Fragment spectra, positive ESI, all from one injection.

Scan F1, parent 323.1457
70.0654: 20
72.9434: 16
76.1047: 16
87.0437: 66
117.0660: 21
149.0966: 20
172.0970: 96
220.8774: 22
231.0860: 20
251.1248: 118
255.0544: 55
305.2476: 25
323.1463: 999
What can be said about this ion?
By mass alone: 87.0437 C4H7O2+, 70.0654 C4H8N+. Possible markers: 70.0654 (proline immonium). Formula candidates: C12H23N2O8+ 0.13. Retention 394 s.

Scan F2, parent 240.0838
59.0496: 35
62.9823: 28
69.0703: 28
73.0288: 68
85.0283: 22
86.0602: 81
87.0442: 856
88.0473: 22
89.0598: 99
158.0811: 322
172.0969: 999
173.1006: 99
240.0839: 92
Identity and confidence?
Likely formula C9H15NO5 ([M+Na]+, ion C9H15NNaO5+). This ion alone may not settle the call. Retention 395 s.
Peak assignments: m/z 73.0288 C3H5O2+; m/z 86.0602 C4H8NO+; m/z 87.0442 C4H7O2+; m/z 89.0598 C4H9O2+; m/z 158.0811 C7H12NO3+; m/z 172.0969 C8H14NO3+; m/z 240.0839 C9H15NNaO5+ (precursor)

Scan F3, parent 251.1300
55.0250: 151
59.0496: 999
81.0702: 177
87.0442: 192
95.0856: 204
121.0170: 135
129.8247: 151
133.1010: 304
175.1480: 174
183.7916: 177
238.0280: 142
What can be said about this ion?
By mass alone: 95.0856 C7H11+, 87.0442 C4H7O2+, 81.0702 C6H9+, 59.0496 C3H7O+. Retention 396 s.

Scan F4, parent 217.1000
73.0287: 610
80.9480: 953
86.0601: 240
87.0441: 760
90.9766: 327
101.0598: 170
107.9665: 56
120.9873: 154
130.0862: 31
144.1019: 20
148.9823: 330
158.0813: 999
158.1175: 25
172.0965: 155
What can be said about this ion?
By mass alone: 87.0441 C4H7O2+, 86.0601 C4H8NO+, 73.0287 C3H5O2+. Retention 399 s.

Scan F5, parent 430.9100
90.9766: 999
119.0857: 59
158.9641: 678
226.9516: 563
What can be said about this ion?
Reads as inorganic or metal-containing ion. Retention 401 s.

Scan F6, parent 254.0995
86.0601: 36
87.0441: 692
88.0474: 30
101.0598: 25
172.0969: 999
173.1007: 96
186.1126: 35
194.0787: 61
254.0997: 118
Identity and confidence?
[M+Na]+ of C10H17NO5; best candidate, uncertain: 2-[acetyl(2-acetyloxyethyl)amino]ethyl acetate, CC(=O)OCCN(CCOC(C)=O)C(C)=O. Likely class: Carboxylic acids and derivatives. Retention 401 s.
Peak assignments: m/z 87.0441 C4H7O2+; m/z 172.0969 C8H14NO3+; m/z 194.0787 C8H13NNaO3+; m/z 254.0997 C10H17NNaO5+ (precursor)
Chance of each structure for C10H17NO5 [M+Na]+: 2-[acetyl(2-acetyloxyethyl)amino]ethyl acetate, CC(=O)OCCN(CCOC(C)=O)C(C)=O 0.65; none of these 0.35

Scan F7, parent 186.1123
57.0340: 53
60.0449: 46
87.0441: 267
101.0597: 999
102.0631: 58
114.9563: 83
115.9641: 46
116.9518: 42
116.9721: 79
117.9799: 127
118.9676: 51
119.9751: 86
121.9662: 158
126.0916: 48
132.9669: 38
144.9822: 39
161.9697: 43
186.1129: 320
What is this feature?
Ion formula probably C9H16NO3+. Retention 403 s.
Peak assignments: m/z 57.0340 C3H5O+; m/z 60.0449 C2H6NO+; m/z 87.0441 C4H7O2+; m/z 101.0597 C5H9O2+; m/z 126.0916 C7H12NO+; m/z 186.1129 C9H16NO3+ (precursor)

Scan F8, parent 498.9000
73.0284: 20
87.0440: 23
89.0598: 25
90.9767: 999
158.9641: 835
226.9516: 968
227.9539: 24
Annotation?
Reads as salt cluster ion (C7H3O10F6Na6+). Retention 404 s.

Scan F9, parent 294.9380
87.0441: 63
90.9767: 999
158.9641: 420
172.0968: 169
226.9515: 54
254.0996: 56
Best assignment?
Reads as inorganic or metal-containing ion. Retention 404 s.

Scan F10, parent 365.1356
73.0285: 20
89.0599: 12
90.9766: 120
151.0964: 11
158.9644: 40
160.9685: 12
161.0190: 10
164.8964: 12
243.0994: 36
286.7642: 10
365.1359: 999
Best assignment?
Ion formula C20H22NaO5+; adduct and structure open. This ion alone may not settle the call. Retention 406 s.

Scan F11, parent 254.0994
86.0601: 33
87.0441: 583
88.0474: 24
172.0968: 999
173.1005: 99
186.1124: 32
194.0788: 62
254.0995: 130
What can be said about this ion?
[M+Na]+ of C10H17NO5; best candidate, uncertain: 2-[acetyl(2-acetyloxyethyl)amino]ethyl acetate, CC(=O)OCCN(CCOC(C)=O)C(C)=O. Retention 411 s.
Peak assignments: m/z 87.0441 C4H7O2+; m/z 172.0968 C8H14NO3+; m/z 194.0788 C8H13NNaO3+; m/z 254.0995 C10H17NNaO5+ (precursor)
Chance of each structure for C10H17NO5 [M+Na]+: 2-[acetyl(2-acetyloxyethyl)amino]ethyl acetate, CC(=O)OCCN(CCOC(C)=O)C(C)=O 0.65; none of these 0.35

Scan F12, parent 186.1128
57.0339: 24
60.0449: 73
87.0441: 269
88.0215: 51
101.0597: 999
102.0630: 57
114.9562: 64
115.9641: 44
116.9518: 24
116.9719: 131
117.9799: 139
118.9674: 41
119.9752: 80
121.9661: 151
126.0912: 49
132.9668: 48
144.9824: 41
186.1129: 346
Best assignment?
Ion formula probably C9H16NO3+. Retention 415 s.
Peak assignments: m/z 60.0449 C2H6NO+; m/z 87.0441 C4H7O2+; m/z 101.0597 C5H9O2+; m/z 126.0912 C7H12NO+; m/z 186.1129 C9H16NO3+ (precursor)

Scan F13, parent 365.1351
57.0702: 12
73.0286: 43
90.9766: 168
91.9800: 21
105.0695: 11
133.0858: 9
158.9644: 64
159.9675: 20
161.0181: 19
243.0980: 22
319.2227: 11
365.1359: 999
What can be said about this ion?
Ion formula probably C20H22NaO5+. This ion alone may not settle the call. Retention 416 s.

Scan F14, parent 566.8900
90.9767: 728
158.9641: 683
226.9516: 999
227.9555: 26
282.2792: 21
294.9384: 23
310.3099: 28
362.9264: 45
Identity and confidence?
Reads as inorganic or metal-containing ion. Retention 418 s.

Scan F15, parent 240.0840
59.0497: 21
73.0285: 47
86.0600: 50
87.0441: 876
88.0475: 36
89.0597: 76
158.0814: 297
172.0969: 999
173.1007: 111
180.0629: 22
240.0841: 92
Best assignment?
Likely formula C9H15NO5 ([M+Na]+, ion C9H15NNaO5+). This ion alone may not settle the call. Retention 419 s.
Peak assignments: m/z 73.0285 C3H5O2+; m/z 86.0600 C4H8NO+; m/z 87.0441 C4H7O2+; m/z 89.0597 C4H9O2+; m/z 158.0814 C7H12NO3+; m/z 172.0969 C8H14NO3+; m/z 240.0841 C9H15NNaO5+ (precursor)

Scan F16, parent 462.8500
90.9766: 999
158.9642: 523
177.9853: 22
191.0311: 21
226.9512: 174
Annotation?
Reads as salt cluster ion (C4H8O10Cl2Na6K+). Retention 421 s.

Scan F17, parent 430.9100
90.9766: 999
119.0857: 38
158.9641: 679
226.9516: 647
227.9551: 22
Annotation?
Reads as inorganic or metal-containing ion. Retention 421 s.

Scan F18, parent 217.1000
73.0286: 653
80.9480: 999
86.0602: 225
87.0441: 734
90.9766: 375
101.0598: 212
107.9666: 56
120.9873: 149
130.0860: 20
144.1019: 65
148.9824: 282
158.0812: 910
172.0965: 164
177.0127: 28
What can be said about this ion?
By mass alone: 87.0441 C4H7O2+, 86.0602 C4H8NO+, 73.0286 C3H5O2+. Retention 422 s.

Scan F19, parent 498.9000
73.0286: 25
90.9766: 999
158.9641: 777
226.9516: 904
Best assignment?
Reads as salt cluster ion (C7H3O10F6Na6+). Retention 425 s.

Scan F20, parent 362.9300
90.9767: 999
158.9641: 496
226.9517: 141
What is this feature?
Reads as salt cluster ion (C2H9O10SNa6+). Retention 425 s.

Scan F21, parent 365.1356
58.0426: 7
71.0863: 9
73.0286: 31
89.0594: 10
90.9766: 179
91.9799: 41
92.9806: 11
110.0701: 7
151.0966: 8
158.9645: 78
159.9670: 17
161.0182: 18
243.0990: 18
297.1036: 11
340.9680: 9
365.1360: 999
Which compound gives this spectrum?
Ion formula C20H22NaO5+; adduct and structure open. This ion alone may not settle the call. Retention 426 s.

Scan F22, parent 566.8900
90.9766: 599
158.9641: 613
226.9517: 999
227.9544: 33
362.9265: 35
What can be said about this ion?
Reads as inorganic or metal-containing ion. Retention 428 s.

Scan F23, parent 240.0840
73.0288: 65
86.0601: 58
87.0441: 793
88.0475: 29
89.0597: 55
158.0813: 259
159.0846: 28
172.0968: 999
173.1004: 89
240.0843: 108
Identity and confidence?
Likely formula C9H15NO5 ([M+Na]+, ion C9H15NNaO5+). This ion alone may not settle the call. Retention 429 s.
Peak assignments: m/z 73.0288 C3H5O2+; m/z 86.0601 C4H8NO+; m/z 87.0441 C4H7O2+; m/z 89.0597 C4H9O2+; m/z 158.0813 C7H12NO3+; m/z 172.0968 C8H14NO3+; m/z 240.0843 C9H15NNaO5+ (precursor)

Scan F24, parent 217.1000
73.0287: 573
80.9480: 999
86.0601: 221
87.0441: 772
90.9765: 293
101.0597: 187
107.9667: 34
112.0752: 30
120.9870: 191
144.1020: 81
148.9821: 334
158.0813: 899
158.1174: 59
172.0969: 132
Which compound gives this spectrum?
By mass alone: 87.0441 C4H7O2+, 86.0601 C4H8NO+, 73.0287 C3H5O2+. Retention 432 s.

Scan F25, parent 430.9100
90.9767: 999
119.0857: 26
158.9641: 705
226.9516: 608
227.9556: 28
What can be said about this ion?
Reads as inorganic or metal-containing ion. Retention 432 s.

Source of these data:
Organism or sample type: Homo sapiens
Acquired on: Q Exactive
Sample metadata: extract: ethanol-water (9:1); method: C18 reverse phase, positive ESI, Q Exactive; material: oral cavity swab; time: day 6
Repository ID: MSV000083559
